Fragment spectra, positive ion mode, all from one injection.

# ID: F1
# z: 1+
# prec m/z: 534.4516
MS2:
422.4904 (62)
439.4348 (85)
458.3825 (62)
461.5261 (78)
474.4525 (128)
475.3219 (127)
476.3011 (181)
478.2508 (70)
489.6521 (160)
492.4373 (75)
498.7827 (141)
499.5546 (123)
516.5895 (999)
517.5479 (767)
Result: Ion formula probably C33H60NO4+. This scan alone may not settle the call. RT = 76.0 min

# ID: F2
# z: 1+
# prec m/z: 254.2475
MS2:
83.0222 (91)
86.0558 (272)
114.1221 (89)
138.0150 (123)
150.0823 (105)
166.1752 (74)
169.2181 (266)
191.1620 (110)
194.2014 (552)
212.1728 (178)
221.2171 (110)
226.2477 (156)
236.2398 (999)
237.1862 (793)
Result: Ion formula probably C16H32NO+. Much of the strong signal is not assigned to this ion. RT = 76.0 min

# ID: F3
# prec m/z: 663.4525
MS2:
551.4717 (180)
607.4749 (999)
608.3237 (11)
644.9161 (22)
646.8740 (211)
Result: Composition C42H64O4P+; not identified further. This scan alone may not settle the call. RT = 76.2 min

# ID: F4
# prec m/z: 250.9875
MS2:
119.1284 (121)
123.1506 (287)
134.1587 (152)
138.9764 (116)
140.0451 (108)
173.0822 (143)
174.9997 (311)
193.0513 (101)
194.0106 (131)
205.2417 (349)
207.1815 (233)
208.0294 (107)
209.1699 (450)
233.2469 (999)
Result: Reads as inorganic or metal-containing ion. This scan alone may not settle the call. Confidence 0.78. RT = 76.0 min

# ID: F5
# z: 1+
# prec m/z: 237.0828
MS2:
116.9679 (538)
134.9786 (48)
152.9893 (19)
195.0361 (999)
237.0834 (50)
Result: Probably not a sample metabolite as such: calcium adduct ion, CaC8H21O3S+. Confidence 0.93. RT = 76.4 min

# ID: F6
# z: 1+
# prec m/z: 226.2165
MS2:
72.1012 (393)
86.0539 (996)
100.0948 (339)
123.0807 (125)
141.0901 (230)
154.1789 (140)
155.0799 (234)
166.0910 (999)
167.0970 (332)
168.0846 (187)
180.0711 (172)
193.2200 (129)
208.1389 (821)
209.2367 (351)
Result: Ion formula probably C14H28NO+. This ion alone may not settle the call. Much of the strong signal is not assigned to this ion. RT = 76.6 min

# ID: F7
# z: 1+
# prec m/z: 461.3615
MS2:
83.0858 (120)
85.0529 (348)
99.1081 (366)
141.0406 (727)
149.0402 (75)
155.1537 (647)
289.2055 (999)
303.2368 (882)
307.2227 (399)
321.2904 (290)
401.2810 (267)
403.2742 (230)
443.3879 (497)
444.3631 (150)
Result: Ion formula probably C29H49O4+. This scan alone may not settle the call. Much of the strong signal is not assigned to this ion. RT = 76.2 min

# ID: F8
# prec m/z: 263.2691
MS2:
132.1384 (999) C7H18NO+
146.1541 (12)
205.0059 (16)
220.9754 (25)
222.9771 (117)
Result: Ion formula probably C14H35N2O2+. Confidence 0.81. RT = 76.4 min

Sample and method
Organism or sample type: Homo sapiens
Instrument: LTQ Orbitrap Velos
Material: primary lung fibroblasts
Method: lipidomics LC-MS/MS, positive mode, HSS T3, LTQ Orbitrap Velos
Time: 36 h
Treatment: mock infection (no virus)
Dataset: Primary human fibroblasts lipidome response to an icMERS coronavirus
